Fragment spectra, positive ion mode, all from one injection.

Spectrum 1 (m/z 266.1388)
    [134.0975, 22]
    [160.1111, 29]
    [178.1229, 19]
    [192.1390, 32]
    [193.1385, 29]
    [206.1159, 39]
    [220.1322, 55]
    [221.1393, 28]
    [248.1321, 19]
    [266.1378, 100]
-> Composition C14H20NO4+; not identified further. Retention 195 s.

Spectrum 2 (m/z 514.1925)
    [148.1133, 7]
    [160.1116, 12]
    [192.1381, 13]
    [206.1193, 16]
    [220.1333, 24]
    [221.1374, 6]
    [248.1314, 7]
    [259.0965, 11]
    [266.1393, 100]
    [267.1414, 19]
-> Best ion formula, uncertain: C23H32NO12+. Another ion of the same compound would help confirm this. Confidence 0.66. Retention 197 s.
Annotated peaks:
266.1393 C14H20NO4+
259.0965 C15H15O4+
220.1333 C13H18NO2+
192.1381 C12H18NO+
160.1116 C11H14N+

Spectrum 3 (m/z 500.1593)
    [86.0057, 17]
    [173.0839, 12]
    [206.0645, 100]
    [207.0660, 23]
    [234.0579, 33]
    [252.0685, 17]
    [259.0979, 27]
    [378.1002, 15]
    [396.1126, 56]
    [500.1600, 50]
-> Unknown. Retention 198 s.

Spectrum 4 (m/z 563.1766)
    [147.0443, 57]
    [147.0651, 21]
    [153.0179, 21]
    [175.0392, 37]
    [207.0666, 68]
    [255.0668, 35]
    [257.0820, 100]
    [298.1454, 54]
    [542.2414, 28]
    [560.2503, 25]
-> Composition C27H31O13+; not identified further. Retention 201 s.

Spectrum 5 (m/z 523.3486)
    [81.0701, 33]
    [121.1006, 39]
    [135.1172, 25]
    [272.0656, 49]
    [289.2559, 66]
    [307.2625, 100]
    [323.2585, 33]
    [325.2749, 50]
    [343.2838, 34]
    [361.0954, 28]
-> Best ion formula, uncertain: C26H51O10+. Retention 202 s.

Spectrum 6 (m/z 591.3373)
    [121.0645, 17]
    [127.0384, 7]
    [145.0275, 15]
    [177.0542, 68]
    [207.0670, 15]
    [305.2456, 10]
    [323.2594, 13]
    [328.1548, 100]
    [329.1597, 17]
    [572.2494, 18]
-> Low-mass fragments fit 121.0645 C8H9O+. Retention 203 s.

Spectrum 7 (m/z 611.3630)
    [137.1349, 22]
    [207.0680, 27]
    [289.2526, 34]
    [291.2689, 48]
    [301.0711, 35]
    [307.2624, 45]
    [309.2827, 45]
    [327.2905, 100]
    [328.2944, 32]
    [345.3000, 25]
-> Unknown. Retention 203 s.

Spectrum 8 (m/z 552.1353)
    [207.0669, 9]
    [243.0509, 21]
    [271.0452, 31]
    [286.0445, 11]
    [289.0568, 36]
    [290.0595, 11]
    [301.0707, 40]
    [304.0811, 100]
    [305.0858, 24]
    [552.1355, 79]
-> Best ion formula, uncertain: C24H26NO14+. Confidence 0.83. Retention 204 s.
Annotated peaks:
552.1355 C24H26NO14+ (precursor)
304.0811 C15H14NO6+
301.0707 C16H13O6+
271.0452 C11H11O8+
243.0509 C10H11O7+

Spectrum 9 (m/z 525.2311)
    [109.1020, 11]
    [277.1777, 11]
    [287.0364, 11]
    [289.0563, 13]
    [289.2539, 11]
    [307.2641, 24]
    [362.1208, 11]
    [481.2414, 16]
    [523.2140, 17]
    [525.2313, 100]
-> Best ion formula, uncertain: C24H38NaO11+. Confidence 0.82. Retention 204 s.
Annotated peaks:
525.2313 C24H38NaO11+ (precursor)
481.2414 C23H38NaO9+ (loss of CO2)
362.1208 C15H22O10+•
307.2641 C20H35O2+
289.2539 C20H33O+
289.0563 C11H13O9+
287.0364 C9H12NaO9+
277.1777 C15H26NaO3+
109.1020 C8H13+

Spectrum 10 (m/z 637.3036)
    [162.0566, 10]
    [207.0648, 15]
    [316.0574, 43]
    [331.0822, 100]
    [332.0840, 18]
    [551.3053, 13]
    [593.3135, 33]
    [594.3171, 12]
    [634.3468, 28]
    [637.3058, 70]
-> Mass differences fit CO2 to 593.3135. Retention 204 s.

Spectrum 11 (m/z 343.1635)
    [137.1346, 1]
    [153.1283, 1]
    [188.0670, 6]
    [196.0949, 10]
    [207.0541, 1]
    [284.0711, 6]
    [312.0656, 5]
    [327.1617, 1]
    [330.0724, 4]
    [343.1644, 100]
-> Best ion formula, uncertain: C17H24N2NaO4+. Retention 204 s.

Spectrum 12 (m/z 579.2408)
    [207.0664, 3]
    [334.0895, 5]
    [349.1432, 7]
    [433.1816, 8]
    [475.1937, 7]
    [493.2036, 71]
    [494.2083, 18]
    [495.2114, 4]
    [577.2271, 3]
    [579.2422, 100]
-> Likely formula C27H40O12 ([M+Na]+, ion C27H40NaO12+). Another ion of the same compound would help confirm this. Confidence 0.88. Retention 207 s.
Annotated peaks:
579.2422 C27H40NaO12+ (precursor)
493.2036 C23H34NaO10+ (loss of C4H6O2)
475.1937 C23H32NaO9+
433.1816 C21H30NaO8+

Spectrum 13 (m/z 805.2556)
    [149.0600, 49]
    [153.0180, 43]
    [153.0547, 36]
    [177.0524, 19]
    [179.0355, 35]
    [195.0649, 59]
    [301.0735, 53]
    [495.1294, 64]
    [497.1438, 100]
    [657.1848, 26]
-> Low-mass fragments fit 153.0547 C8H9O3+. Retention 211 s.

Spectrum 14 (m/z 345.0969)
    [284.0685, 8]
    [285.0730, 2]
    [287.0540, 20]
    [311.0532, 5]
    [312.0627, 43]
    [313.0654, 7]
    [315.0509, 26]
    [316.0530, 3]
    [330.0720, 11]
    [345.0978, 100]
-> [M+H]+ of C18H16O7; probably Eupatorin, COc1ccc(-c2cc(=O)c3c(O)c(OC)c(OC)cc3o2)cc1O or a near isomer. Likely class: Flavonoids. Confidence 0.71. Retention 211 s.
Candidates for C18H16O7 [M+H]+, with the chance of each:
Cirsilineol, COc1cc(-c2cc(=O)c3c(O)c(OC)c(OC)cc3o2)ccc1O, p=0.22
Eupatorin, COc1ccc(-c2cc(=O)c3c(O)c(OC)c(OC)cc3o2)cc1O, p=0.12
not listed, p=0.66
Annotated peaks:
345.0978 C18H17O7+ (precursor)
315.0509 C16H11O7+ (loss of C2H6)
312.0627 C17H12O6+•
287.0540 C15H11O6+ (loss of C3H6O)
284.0685 C16H12O5+•

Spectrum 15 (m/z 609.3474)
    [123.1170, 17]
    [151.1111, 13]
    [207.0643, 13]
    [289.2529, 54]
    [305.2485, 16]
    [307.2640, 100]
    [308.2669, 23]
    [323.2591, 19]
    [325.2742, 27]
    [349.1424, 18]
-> Likely formula C29H52O13 ([M+H]+, ion C29H53O13+). Another ion of the same compound would help confirm this. Confidence 0.73. Retention 213 s.
Annotated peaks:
325.2742 C20H37O3+
323.2591 C20H35O3+
307.2640 C20H35O2+
305.2485 C20H33O2+
289.2529 C20H33O+
207.0643 C11H11O4+
151.1111 C10H15O+
123.1170 C9H15+

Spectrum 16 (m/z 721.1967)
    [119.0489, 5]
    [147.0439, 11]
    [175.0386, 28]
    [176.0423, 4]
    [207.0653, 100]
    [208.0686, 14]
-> Best ion formula, uncertain: C33H37O18+. Confidence 0.67. Retention 213 s.
Annotated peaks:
207.0653 C11H11O4+
175.0386 C10H7O3+
147.0439 C9H7O2+
119.0489 C8H7O+

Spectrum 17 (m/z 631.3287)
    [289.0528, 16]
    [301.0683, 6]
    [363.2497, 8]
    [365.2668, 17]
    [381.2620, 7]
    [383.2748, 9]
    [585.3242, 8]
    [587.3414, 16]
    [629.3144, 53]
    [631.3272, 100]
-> Likely formula C29H52O13 ([M+Na]+, ion C29H52NaO13+). Confidence 0.76. Retention 215 s.
Annotated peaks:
631.3272 C29H52NaO13+ (precursor)
587.3414 C28H52NaO11+ (loss of CO2)
585.3242 C28H50NaO11+ (loss of CH2O2)
381.2620 C20H38NaO5+
365.2668 C20H38NaO4+
363.2497 C20H36NaO4+
289.0528 C9H14NaO9+

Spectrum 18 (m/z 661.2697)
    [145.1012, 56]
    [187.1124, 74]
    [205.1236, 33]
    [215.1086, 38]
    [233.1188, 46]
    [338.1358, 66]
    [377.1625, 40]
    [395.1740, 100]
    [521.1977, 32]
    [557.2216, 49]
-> Low-mass fragments fit 145.1012 C11H13+. Retention 216 s.

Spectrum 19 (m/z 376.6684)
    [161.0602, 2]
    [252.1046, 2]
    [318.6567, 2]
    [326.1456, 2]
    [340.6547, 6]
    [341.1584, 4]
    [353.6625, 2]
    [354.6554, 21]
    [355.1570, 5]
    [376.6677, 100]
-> Likely inorganic or metal-containing ion. This scan alone may not settle the call. Confidence 0.78. Retention 216 s.

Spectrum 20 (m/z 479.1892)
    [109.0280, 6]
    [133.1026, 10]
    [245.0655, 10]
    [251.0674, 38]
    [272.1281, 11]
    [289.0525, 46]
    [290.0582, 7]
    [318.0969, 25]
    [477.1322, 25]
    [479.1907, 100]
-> Best ion formula, uncertain: C22H32NaO10+. Confidence 0.81. Retention 218 s.
Annotated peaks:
479.1907 C22H32NaO10+ (precursor)
289.0525 C9H14NaO9+
245.0655 C10H13O7+
109.0280 C6H5O2+

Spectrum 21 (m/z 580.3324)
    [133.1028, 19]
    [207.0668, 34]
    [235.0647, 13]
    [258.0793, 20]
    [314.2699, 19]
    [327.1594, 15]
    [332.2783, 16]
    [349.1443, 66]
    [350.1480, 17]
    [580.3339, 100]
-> Best ion formula, uncertain: C27H50NO12+. This scan alone may not settle the call. Retention 218 s.

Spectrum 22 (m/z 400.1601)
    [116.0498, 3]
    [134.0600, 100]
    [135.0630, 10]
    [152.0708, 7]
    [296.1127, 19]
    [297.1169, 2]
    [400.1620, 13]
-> Best ion formula, uncertain: C18H26NO9+. Confidence 0.58. Retention 219 s.
Candidates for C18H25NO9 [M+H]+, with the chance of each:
CNc1ccccc1C(=O)OCC1OC(OC(C)(C)C(=O)O)C(O)C(O)C1O (in silico), p=0.11
not listed, p=0.89
Annotated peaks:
400.1620 C18H26NO9+ (precursor)
296.1127 C14H18NO6+
152.0708 C8H10NO2+
134.0600 C8H8NO+

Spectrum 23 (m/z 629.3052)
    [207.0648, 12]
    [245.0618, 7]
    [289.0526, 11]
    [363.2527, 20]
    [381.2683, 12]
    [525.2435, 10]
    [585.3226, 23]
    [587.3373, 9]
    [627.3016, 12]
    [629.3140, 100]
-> Unassigned. Retention 219 s.

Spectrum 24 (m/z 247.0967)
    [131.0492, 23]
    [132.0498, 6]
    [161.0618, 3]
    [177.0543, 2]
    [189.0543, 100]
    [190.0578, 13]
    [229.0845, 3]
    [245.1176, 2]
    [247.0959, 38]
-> Best ion formula, uncertain: C14H15O4+. Another ion of the same compound would help confirm this. Confidence 0.87. Retention 224 s.
Annotated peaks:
247.0959 C14H15O4+ (precursor)
189.0543 C11H9O3+ (loss of C3H6O)
131.0492 C9H7O+

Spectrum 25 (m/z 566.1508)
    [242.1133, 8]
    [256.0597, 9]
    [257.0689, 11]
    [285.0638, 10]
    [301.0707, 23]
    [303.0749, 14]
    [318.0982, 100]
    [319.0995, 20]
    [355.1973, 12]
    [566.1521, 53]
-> Likely formula C25H27NO14 ([M+H]+, ion C25H28NO14+). Confidence 0.87. Retention 225 s.
Annotated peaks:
566.1521 C25H28NO14+ (precursor)
318.0982 C16H16NO6+
303.0749 C15H13NO6+•
301.0707 C16H13O6+
285.0638 C15H11NO5+•
257.0689 C14H11NO4+•
256.0597 C14H10NO4+

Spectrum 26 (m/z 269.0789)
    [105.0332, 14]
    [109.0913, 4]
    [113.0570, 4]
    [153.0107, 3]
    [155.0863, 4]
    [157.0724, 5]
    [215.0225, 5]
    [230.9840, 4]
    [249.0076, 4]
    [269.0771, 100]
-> Best ion formula, uncertain: C14H14NaO4+. This scan alone may not settle the call. Retention 225 s.

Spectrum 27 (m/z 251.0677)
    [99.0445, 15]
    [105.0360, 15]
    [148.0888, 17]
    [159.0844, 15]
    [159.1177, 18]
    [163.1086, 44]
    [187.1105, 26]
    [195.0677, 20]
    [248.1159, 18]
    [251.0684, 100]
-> Low-mass fragments fit 99.0445 C5H7O2+. Retention 226 s.

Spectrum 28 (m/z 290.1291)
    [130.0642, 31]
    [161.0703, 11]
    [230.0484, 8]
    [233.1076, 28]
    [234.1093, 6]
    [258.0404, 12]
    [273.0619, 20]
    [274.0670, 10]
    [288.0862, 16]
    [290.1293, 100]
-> Best ion formula, uncertain: C18H16N3O+. This scan alone may not settle the call. Retention 227 s.

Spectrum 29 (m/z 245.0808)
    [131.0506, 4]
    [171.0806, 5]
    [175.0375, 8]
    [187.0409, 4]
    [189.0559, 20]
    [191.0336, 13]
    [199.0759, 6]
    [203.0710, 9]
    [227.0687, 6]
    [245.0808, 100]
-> Composition C14H13O4+; not identified further. This scan alone may not settle the call. Retention 227 s.

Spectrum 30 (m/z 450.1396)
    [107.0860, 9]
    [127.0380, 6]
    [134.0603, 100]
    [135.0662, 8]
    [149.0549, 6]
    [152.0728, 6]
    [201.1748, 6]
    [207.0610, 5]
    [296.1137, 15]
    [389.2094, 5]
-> Best ion formula, uncertain: C21H24NO10+. Confidence 0.68. Retention 227 s.
Annotated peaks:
296.1137 C14H18NO6+
134.0603 C8H8NO+
127.0380 C6H7O3+
107.0860 C8H11+

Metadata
Organism: Citrus sinensis
Instrument: maXis 4G
Preparation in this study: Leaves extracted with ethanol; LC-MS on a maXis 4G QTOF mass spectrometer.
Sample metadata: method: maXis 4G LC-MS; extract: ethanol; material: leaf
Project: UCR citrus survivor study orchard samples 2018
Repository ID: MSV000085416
